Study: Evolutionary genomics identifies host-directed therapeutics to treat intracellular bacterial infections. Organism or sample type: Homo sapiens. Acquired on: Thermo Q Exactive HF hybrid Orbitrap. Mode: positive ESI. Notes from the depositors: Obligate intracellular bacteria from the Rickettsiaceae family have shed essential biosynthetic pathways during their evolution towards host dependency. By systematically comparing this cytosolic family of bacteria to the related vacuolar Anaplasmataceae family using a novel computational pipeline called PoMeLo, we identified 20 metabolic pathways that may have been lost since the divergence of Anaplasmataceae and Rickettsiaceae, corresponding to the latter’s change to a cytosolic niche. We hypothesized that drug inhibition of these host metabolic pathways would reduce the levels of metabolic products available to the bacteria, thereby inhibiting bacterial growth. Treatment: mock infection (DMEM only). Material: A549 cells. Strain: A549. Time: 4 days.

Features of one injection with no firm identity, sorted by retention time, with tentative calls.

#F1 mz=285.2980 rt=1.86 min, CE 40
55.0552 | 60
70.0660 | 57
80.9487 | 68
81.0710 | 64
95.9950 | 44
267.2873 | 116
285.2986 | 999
Tentative composition C18H38NO+. What was isolated is the M+1 isotope of that ion.

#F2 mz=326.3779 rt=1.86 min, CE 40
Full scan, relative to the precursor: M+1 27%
57.0707 | 67 "C4H9+"
58.0660 | 41 "C3H8N+"
69.0707 | 22 "C5H9+"
71.0863 | 27 "C5H11+"
95.9543 | 13
97.1012 | 13 "C7H13+"
98.9848 | 150
163.0381 | 13
186.2219 | 121 "C12H28N+"
301.8053 | 25
326.3785 | 999 "precursor"
Ion formula C22H48N+; adduct and structure open.

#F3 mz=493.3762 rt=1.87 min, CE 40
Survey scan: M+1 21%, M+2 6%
60.0820 | 50 "C3H10N+"
71.0740 | 21
86.0971 | 265 "C5H12N+"
99.1110 | 23
125.0002 | 226 "C2H6O4P+"
184.0736 | 999 "C5H15NO4P+"
252.9305 | 20
301.7917 | 34
Tentative composition C25H54N2O5P+.
Ranked candidates for C25H53N2O5P [M+H]+: CCCCCCCCCCCCCCCCCC(=O)NCCOP(=O)([O-])OCC[N+](C)(C)C, p=0.26; CCCCCCCCCCCCCC(=O)NC(CCCC)COP(=O)([O-])OCC[N+](C)(C)C, p=0.10; other, p=0.64

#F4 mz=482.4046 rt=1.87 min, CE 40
57.0710 | 53 "C4H9+"
59.0613 | 65
60.0817 | 130
71.0740 | 47
85.1024 | 36
86.0972 | 234
89.0604 | 226
104.1076 | 999
125.0003 | 191
133.0867 | 121
177.1131 | 59
184.0733 | 139
283.1753 | 177
301.7974 | 82
Tentative composition C25H56NO7+. The spectrum may be mixed.

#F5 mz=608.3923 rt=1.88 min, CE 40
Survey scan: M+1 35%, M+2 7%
60.0817 | 75 "C3H10N+"
71.0739 | 22
86.0973 | 294 "C5H12N+"
98.9853 | 24
125.0002 | 178 "C2H6O4P+"
184.0736 | 999 "C5H15NO4P+"
301.7826 | 50
608.3943 | 75 "precursor"
Tentatively the lipid PC 22:1;O (C30H58NO9P, [M+H]+).

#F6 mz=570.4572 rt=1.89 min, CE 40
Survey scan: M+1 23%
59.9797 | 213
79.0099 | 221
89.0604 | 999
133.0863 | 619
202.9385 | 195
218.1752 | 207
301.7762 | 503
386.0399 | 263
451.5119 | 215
Tentative composition C29H64NO9+.

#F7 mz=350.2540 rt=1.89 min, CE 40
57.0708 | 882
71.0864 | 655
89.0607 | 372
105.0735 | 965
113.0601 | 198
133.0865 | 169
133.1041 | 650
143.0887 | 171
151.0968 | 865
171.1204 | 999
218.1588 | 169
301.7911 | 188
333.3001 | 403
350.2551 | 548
Low-mass fragments fit 133.0865 C6H13O3+, 113.0601 C6H9O2+, 89.0607 C4H9O2+, 71.0864 C5H11+. Often a marker: 133.0865 (polyethylene glycol unit), 89.0607 (polyethylene glycol unit); isomers are possible. No formula scored well. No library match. The spectrum may be mixed.

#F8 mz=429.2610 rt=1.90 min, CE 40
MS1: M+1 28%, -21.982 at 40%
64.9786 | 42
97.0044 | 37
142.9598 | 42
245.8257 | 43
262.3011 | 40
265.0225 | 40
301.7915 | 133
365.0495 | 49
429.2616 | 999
Ion formula C24H38NaO5+; adduct and structure open. Another ion of the same compound would help confirm this.

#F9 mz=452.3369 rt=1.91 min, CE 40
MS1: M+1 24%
57.0708 | 110 "C4H9+"
69.0708 | 150 "C5H9+"
71.0864 | 170 "C5H11+"
89.0606 | 303
111.1178 | 174 "C8H15+"
120.0525 | 97
129.1271 | 140
133.0863 | 166
149.0236 | 999 "C8H5O3+"
167.0339 | 113 "C8H7O4+"
239.1492 | 381
270.6966 | 102
301.7942 | 286
333.1427 | 131
Likely formula C26H42O5 ([M+NH4]+, ion C26H46NO5+).

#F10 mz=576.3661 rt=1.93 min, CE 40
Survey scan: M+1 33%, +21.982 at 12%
60.0817 | 67 "C3H10N+"
86.0972 | 328 "C5H12N+"
98.9850 | 30
104.1077 | 24
125.0002 | 188 "C2H6O4P+"
184.0736 | 999 "C5H15NO4P+"
301.8022 | 32
576.3644 | 34 "precursor"
Tentatively the lipid PC 21:1;O (C29H56NO9P, [M+H-H2O]+).

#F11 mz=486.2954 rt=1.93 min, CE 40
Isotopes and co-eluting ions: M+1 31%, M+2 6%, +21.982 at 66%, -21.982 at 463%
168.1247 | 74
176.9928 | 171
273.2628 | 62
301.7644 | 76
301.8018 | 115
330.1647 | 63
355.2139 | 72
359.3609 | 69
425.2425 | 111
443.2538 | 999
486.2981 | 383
Ion formula C23H46NNaO6P+; adduct and structure open. A better scan would help confirm this.

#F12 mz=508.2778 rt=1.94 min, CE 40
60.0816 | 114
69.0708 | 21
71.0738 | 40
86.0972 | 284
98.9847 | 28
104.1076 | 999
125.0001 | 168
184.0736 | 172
Tentative formulas, best first: C27H39N3NaO5+ (88% of fragment height). Top candidate: [M+Na]+ of C27H39N3O5. If C27H39N3NaO5+: fragment formulas: 104.1076 C5H14NO+, 86.0972 C5H12N+, 60.0816 C3H10N+. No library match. The spectrum may be mixed.

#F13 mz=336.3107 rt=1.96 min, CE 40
55.0552 | 645 "C4H7+"
57.0707 | 999 "C4H9+"
59.0501 | 644 "C3H7O+"
67.0553 | 533 "C5H7+"
69.0709 | 841 "C5H9+"
71.0864 | 726 "C5H11+"
81.0709 | 913 "C6H9+"
83.0864 | 641 "C6H11+"
85.1022 | 710 "C6H13+"
89.0606 | 534
95.0864 | 842 "C7H11+"
109.1024 | 466 "C8H13+"
151.0972 | 405 "C6H15O4+"
319.2994 | 663
[M+NH4]+ of C18H38O4; a weak lead is Triethylene Glycol Monododecyl Ether, CCCCCCCCCCCCOCCOCCOCCO or something close to it. A better scan would help confirm this. The spectrum may be mixed.
Ranked candidates for C18H38O4 [M+NH4]+: Triethylene Glycol Monododecyl Ether, CCCCCCCCCCCCOCCOCCOCCO, p=0.32; other, p=0.68

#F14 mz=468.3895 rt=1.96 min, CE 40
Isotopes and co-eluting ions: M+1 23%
57.0709 | 279 "C4H9+"
71.0863 | 127 "C5H11+"
89.0604 | 999
133.0867 | 466
177.1144 | 150
283.1773 | 518 "C12H27O7+"
285.6840 | 122
301.7909 | 159
451.3660 | 215 "C24H51O7+ loss of NH3"
Likely formula C24H50O7 ([M+NH4]+, ion C24H54NO7+).
Ranked candidates for C24H50O7 [M+NH4]+: Hexaethylene glycol monododecyl ether, CCCCCCCCCCCCOCCOCCOCCOCCOCCOCCO, p=0.09; CCCCCCCCCCC(C)OCCOCCOCCOCCOCCOCCO (in silico), p=0.05; CCCCCCCC(CCCC)OCCOCCOCCOCCOCCOCCO, p=0.04; other, p=0.82

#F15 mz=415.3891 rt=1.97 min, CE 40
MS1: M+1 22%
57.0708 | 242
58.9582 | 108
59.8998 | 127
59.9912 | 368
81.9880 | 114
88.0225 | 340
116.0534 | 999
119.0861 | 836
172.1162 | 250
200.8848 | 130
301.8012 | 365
Tentative composition C24H51N2O3+. Another ion of the same compound would help confirm this. Some main peaks are unassigned, so the spectrum may be mixed.

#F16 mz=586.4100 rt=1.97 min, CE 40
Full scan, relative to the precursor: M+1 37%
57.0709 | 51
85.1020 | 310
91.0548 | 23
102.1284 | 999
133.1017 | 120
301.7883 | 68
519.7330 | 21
Tentative formulas, best first: C35H56NO6+ (68% of fragment height). If C35H56NO6+: fragments: 133.1017 C10H13+, 102.1284 C6H16N+, 85.1020 C6H13+, 57.0709 C4H9+. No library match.

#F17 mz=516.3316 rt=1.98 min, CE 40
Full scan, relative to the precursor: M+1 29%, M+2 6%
55.0551 | 67 "C4H7+"
57.0708 | 111 "C4H9+"
69.0707 | 71 "C5H9+"
79.0552 | 83 "C6H7+"
81.0707 | 66 "C6H9+"
85.0656 | 122 "C5H9O+"
91.0550 | 174 "C7H7+"
111.0813 | 80 "C7H11O+"
127.0759 | 87 "C7H11O2+"
133.1015 | 999 "C10H13+"
149.0967 | 318 "C10H13O+"
153.0917 | 92 "C9H13O2+"
171.1024 | 194 "C9H15O3+"
189.1128 | 208 "C9H17O4+"
Likely formula C30H42O6 ([M+NH4]+, ion C30H46NO6+).

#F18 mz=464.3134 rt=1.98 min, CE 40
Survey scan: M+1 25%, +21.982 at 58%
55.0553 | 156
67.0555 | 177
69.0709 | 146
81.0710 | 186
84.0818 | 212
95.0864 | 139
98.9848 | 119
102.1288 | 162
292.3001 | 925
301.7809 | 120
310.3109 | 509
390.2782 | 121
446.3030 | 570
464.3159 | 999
Ion formula C23H47NO6P+; adduct and structure open.

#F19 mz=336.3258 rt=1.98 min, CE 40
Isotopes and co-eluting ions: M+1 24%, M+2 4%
55.0551 | 819 "C4H7+"
57.0707 | 589 "C4H9+"
67.0551 | 565 "C5H7+"
69.0708 | 999 "C5H9+"
81.0707 | 936 "C6H9+"
83.0864 | 556 "C6H11+"
89.0605 | 327
95.0863 | 899 "C7H11+"
97.1018 | 362 "C7H13+"
109.1019 | 444 "C8H13+"
151.0969 | 461
301.2887 | 482
319.3015 | 700 "C22H39O+ loss of NH3"
336.3274 | 570 "precursor"
Tentatively the lipid FA 22:2 amide (C22H41NO, [M+H]+).

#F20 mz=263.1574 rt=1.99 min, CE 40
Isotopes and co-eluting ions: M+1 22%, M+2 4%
57.0708 | 37 "C4H9+"
113.0600 | 58
124.0221 | 28 "C6H6NS+"
132.1391 | 20
150.0245 | 25
151.0327 | 356 "C7H7N2S+"
204.1794 | 12
207.0953 | 334
263.1578 | 999 "precursor"
[M+H]+ of C15H22N2S; best candidate, uncertain: N,N-dibutyl-1,3-benzothiazol-2-amine, CCCCN(CCCC)c1nc2ccccc2s1.
Ranked candidates for C15H22N2S [M+H]+: N,N-dibutyl-1,3-benzothiazol-2-amine, CCCCN(CCCC)c1nc2ccccc2s1, p=0.50; N,N-bis(2-methylpropyl)-1,3-benzothiazol-2-amine, CC(C)CN(CC(C)C)c1nc2ccccc2s1, p=0.04; other, p=0.46

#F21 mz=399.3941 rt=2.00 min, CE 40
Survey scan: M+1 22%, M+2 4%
69.0707 | 343 "C5H9+"
81.0710 | 332 "C6H9+"
238.1305 | 270
301.7802 | 284
319.3017 | 786
336.3273 | 999 "C22H42NO+ loss of C2H9NO"
Tentative composition C24H51N2O2+. A better scan would help confirm this.

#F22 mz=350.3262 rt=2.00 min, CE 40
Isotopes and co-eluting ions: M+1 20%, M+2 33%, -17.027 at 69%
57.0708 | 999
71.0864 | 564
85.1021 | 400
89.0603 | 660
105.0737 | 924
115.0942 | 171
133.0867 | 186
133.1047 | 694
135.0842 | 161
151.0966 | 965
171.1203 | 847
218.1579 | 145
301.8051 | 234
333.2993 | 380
[M+NH4]+ of C19H40O4; a weak lead is 2-[2-(2-tridecoxyethoxy)ethoxy]ethanol, CCCCCCCCCCCCCOCCOCCOCCO or something close to it.

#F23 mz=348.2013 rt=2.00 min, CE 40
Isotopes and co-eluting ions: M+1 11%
69.0343 | 114 "C4H5O+"
113.0602 | 999 "C6H9O2+"
301.7795 | 43
301.8171 | 29
[M+NH4]+ of C16H26O7; a weak lead is Tetraethylene glycol dimethacrylate, C=C(C)C(=O)OCCOCCOCCOCCOC(=O)C(=C)C or something close to it.
Ranked candidates for C16H26O7 [M+NH4]+: Tetraethylene glycol dimethacrylate, C=C(C)C(=O)OCCOCCOCCOCCOC(=O)C(=C)C, p=0.33; C=C(C)C(=O)OCCOCC(OCC)OCCOC(=O)C(=C)C, p=0.04; other, p=0.63

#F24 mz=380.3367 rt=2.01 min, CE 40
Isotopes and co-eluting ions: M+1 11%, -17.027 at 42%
57.0708 | 551 "C4H9+"
71.0866 | 158 "C5H11+"
85.1020 | 155 "C6H13+"
89.0603 | 999
90.9777 | 186
133.0863 | 388
190.1235 | 155
195.1227 | 434
301.7829 | 460
363.3119 | 422 "C20H43O5+ loss of NH3"
[M+NH4]+ of C20H42O5; probably 3,6,9,12-Tetraoxatetracosan-1-ol, CCCCCCCCCCCCOCCOCCOCCOCCO or a near isomer.
Ranked candidates for C20H42O5 [M+NH4]+: 3,6,9,12-Tetraoxatetracosan-1-ol, CCCCCCCCCCCCOCCOCCOCCOCCO, p=0.77; 2-[2-[2-[2-(5-methylundecoxy)ethoxy]ethoxy]ethoxy]ethanol, CCCCCCC(C)CCCCOCCOCCOCCOCCO, p=0.05; other, p=0.18

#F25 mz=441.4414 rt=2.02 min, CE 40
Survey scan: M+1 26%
54.5910 | 94
70.5933 | 77
88.1130 | 999 "C5H14N+"
112.4969 | 83
266.4100 | 112
274.0022 | 92
284.4103 | 85
316.8339 | 87
Tentative composition C27H57N2O2+.

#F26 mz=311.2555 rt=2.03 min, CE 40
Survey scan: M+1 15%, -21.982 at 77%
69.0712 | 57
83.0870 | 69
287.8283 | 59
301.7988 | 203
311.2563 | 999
Ion formula C17H36NaO3+; adduct and structure open. Another ion of the same compound would help confirm this.

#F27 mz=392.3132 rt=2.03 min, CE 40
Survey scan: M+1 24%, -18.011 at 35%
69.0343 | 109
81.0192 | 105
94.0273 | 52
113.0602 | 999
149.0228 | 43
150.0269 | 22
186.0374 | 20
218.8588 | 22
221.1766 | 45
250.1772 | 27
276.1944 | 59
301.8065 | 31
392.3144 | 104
Low-mass fragments fit 113.0602 C6H9O2+, 69.0343 C4H5O+. Tentative formulas, best first: C22H43NNaO3+ (68% of fragment height). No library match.

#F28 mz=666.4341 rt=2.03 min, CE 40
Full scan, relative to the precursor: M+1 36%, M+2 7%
60.0816 | 74 "C3H10N+"
71.0740 | 21
86.0972 | 307 "C5H12N+"
98.9851 | 20
104.1080 | 23
125.0003 | 179 "C2H6O4P+"
184.0736 | 999 "C5H15NO4P+"
301.8038 | 38
666.4332 | 49 "precursor"
Tentatively the lipid PC 25:1;O2 (C33H64NO10P, [M+H]+).

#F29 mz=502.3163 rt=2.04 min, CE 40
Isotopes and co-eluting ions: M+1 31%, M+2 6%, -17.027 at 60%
55.0551 | 62 "C4H7+"
57.0708 | 126 "C4H9+"
79.0551 | 62 "C6H7+"
81.0707 | 90 "C6H9+"
91.0550 | 189 "C7H7+ benzyl/tropylium"
105.0707 | 59 "C8H9+"
111.0811 | 93 "C7H11O+"
127.0758 | 78 "C7H11O2+"
133.1015 | 999 "C10H13+"
149.0964 | 339 "C10H13O+"
153.0912 | 70 "C9H13O2+"
171.1015 | 126
189.1121 | 202
301.7990 | 72
Likely CCCc1ccc(C2OC(C(O)CO)C3OC(c4ccc(CCC)cc4)OC(CCC)C3O2)cc1 (C29H40O6, [M+NH4]+).
Ranked candidates for C29H40O6 [M+NH4]+: CCCc1ccc(C2OC(C(O)CO)C3OC(c4ccc(CCC)cc4)OC(CCC)C3O2)cc1, p=0.79; other, p=0.21
